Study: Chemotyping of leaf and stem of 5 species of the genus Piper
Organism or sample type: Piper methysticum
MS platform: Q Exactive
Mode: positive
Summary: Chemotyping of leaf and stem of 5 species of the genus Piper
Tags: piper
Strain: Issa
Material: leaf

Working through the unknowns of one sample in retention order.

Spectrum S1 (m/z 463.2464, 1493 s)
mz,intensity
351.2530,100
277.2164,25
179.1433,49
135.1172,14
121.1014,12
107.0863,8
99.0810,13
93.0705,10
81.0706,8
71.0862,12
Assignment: Small ions: 135.1172 C10H15+, 121.1014 C9H13+, 99.0810 C6H11O+. No confident formula. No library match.

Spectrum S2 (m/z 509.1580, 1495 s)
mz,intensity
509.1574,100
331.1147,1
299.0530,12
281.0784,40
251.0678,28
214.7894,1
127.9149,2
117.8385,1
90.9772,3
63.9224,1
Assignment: Ranked ion formulas (unconfirmed): C29H26NaO7+, score 0.62. The first would be C29H26O7 as [M+Na]+. Assuming C29H26NaO7+: fragments: 299.0530 C14H12NaO6+, 281.0784 C15H14NaO4+, 251.0678 C14H12NaO3+. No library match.

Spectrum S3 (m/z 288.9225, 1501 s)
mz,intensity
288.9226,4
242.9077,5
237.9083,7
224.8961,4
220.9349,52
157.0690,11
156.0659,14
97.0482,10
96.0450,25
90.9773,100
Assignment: No confident formula. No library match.

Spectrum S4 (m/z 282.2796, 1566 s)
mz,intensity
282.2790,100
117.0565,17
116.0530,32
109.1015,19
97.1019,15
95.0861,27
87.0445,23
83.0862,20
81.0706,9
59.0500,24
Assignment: Best ion formula, uncertain: C18H36NO+.

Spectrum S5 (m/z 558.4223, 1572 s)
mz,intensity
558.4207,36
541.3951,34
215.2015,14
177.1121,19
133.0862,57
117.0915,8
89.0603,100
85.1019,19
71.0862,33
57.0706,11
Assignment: Tentatively CCCCCCCCCOCCOCCOCCOCCOCCOCCOCCOCCOCCO (C27H56O10, [M+NH4]+). (p = 0.53).
Candidates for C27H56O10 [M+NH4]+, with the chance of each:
CCCCCCCCCOCCOCCOCCOCCOCCOCCOCCOCCOCCO, p=0.53
something else, p=0.47
Peaks:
558.4207: precursor
541.3951: C27H57O10+
215.2015: C13H27O2+
177.1121: C8H17O4+
133.0862: C6H13O3+
117.0915: C6H13O2+
89.0603: C4H9O2+
85.1019: C6H13+
71.0862: C5H11+
57.0706: C4H9+

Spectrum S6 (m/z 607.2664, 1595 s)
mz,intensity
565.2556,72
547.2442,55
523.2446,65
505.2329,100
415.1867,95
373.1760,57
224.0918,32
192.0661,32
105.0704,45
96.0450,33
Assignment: Losses from the precursor: C2H2O to 565.2556, C2H4O2 to 547.2442. Small ions: 105.0704 C8H9+. Ranked ion formulas (unconfirmed): C33H39N2O9+, score 0.20. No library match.

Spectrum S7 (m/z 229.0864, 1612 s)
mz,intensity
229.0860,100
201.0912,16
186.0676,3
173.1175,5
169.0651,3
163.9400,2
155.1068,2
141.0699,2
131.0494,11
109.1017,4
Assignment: Tentatively Desmethoxyyangonin, COc1cc(C=Cc2ccccc2)oc(=O)c1 (C14H12O3, [M+H]+). Likely class: Kavalactones. (p = 0.53).
Candidates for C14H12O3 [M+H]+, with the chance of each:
Desmethoxyyangonin, COc1cc(C=Cc2ccccc2)oc(=O)c1, p=0.53
something else, p=0.47
Peaks:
229.0860: precursor
201.0912: C13H13O2+
186.0676: C12H10O2+•
169.0651: C12H9O+
141.0699: C11H9+
131.0494: C9H7O+

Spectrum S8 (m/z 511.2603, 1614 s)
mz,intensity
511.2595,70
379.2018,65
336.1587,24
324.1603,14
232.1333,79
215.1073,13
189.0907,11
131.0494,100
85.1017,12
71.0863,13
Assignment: Small ions: 85.1017 C6H13+. No confident formula. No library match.
